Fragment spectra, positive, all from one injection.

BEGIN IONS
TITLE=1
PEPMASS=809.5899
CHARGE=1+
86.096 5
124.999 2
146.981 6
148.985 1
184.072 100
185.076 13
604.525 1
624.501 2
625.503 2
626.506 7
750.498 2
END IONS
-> Best ion formula, uncertain: C46H83NO8P+. The selected precursor is its M+1 isotope peak. Confidence 0.62. Observed at 11.3 min. Energy setting: 27.

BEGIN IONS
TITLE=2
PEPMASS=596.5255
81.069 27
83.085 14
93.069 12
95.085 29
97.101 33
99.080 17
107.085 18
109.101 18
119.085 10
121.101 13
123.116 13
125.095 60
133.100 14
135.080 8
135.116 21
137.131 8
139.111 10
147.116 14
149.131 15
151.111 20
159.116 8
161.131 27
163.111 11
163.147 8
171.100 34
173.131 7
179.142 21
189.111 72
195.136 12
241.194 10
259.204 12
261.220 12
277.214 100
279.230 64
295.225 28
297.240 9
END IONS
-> Best ion formula, uncertain: C36H70NO5+. This spectrum alone may not be enough to confirm it. Confidence 0.79. Observed at 11.3 min. Energy setting: 27.
Peak formulas, by exact mass: 297.240 C18H33O3+; 295.225 C18H31O3+; 279.230 C18H31O2+; 277.214 C18H29O2+; 261.220 C18H29O+; 259.204 C18H27O+; 241.194 C18H25+; 195.136 C12H19O2+; 189.111 C9H17O4+; 179.142 C12H19O+; 173.131 C13H17+; 171.100 C9H15O3+; 163.147 C12H19+; 163.111 C11H15O+; 161.131 C12H17+; 159.116 C12H15+; 151.111 C10H15O+; 149.131 C11H17+; 147.116 C11H15+; 139.111 C9H15O+; 137.131 C10H17+; 135.116 C10H15+; 135.080 C9H11O+; 133.100 C10H13+; 125.095 C8H13O+; 123.116 C9H15+; 121.101 C9H13+; 119.085 C9H11+; 109.101 C8H13+; 107.085 C8H11+; 99.080 C6H11O+; 97.101 C7H13+; 95.085 C7H11+; 93.069 C7H9+; 83.085 C6H11+; 81.069 C6H9+

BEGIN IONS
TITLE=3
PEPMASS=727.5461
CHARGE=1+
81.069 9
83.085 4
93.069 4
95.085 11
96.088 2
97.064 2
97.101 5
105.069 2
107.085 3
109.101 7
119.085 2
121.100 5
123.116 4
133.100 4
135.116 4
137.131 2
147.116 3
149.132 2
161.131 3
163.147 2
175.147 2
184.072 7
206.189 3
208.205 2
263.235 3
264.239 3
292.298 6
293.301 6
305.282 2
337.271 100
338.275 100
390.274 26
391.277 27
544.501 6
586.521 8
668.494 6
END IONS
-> Best ion formula, uncertain: C41H77NO7P+. Likely class: Glycerophospholipids. The selected precursor is its M+1 isotope peak. Confidence 0.89. Observed at 11.3 min. Energy setting: 27.

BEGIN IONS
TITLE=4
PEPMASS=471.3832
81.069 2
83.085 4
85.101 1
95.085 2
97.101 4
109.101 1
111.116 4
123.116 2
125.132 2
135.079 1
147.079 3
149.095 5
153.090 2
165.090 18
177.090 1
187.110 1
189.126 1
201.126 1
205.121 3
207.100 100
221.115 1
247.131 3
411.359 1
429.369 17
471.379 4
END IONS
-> C31H51O3+; most likely C31H50O3 as [M+H]+. No structure assigned. Confidence 0.73. Observed at 11.4 min. Energy setting: 27.
Structure candidates for C31H50O3 [M+H]+, most likely first: CCCCCCCCCCCCCC=CCC1(C)CCc2c(C)c(OC(C)=O)c(C)c(C)c2O1, p=0.10; CC(=O)Oc1c(C)c(C)c2c(c1C)CCC(C)(C=CCC(C)CCCC(C)CCCC(C)C)O2 (in silico), p=0.08; other, p=0.82
Peak formulas, by exact mass: 471.379 precursor; 429.369 C29H49O2+ (C2H2O lost); 207.100 C12H15O3+; 165.090 C10H13O2+; 149.095 C10H13O+; 111.116 C8H15+; 97.101 C7H13+; 83.085 C6H11+

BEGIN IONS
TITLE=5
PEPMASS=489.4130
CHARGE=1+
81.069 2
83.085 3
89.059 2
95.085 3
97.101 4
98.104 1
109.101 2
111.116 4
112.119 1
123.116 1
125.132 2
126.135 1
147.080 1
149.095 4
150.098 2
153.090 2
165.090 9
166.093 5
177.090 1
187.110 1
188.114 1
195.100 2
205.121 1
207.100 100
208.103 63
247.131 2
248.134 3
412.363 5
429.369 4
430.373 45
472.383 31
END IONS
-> The ion is C31H54NO3+. The selected precursor is its M+1 isotope peak. Observed at 11.4 min. Energy setting: 27.

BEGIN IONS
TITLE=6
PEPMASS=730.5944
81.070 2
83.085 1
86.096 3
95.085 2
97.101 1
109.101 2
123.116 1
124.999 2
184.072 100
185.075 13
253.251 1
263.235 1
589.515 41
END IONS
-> Lipid SM 36:2;O2 (C41H81N2O6P, [M+H]+); chains and positions are not fixed. The selected precursor is its M+1 isotope peak. Confidence 0.92. The spectrum may be mixed. Observed at 11.4 min. Energy setting: 27.

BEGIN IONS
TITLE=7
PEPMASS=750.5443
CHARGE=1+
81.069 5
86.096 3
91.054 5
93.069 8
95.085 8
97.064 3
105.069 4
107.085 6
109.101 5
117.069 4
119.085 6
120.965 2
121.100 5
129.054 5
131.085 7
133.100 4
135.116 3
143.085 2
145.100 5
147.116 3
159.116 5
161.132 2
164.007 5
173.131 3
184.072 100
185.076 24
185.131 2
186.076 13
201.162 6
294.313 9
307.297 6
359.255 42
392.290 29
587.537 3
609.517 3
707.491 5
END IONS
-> Best ion formula, uncertain: C43H77NO7P+. Likely class: Glycerophospholipids. Confidence 0.82. Observed at 11.4 min. Energy setting: 27.
Peak formulas, by exact mass: 707.491 C41H72O7P+ (C2H5N lost); 359.255 C23H35O3+; 307.297 C21H39O+; 294.313 C20H40N+; 201.162 C15H21+; 184.072 C5H15NO4P+; 159.116 C12H15+; 145.100 C11H13+; 131.085 C10H11+; 129.054 C6H9O3+; 121.100 C9H13+; 119.085 C9H11+; 109.101 C8H13+; 107.085 C8H11+; 105.069 C8H9+; 95.085 C7H11+; 93.069 C7H9+; 91.054 C7H7+; 81.069 C6H9+

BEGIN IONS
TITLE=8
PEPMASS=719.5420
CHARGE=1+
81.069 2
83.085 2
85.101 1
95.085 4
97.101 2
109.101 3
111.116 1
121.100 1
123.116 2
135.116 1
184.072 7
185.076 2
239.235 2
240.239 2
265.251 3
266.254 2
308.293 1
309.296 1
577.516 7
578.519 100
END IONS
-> The ion is C39H77NO8P+. The selected precursor is its M+1 isotope peak. Confidence 0.92. Observed at 11.4 min. Energy setting: 27.

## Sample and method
Species: Helicoverpa armigera
Acquired on: Thermo Fusion Tribrid Orbitrap
Study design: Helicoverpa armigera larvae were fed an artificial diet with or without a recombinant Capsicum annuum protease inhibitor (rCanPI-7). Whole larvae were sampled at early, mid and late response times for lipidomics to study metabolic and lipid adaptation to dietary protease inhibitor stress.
Method: positive mode
Medium: artificial diet
Treatment: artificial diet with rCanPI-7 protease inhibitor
Time: mid response (12-24 h)
Material: whole larvae
Study: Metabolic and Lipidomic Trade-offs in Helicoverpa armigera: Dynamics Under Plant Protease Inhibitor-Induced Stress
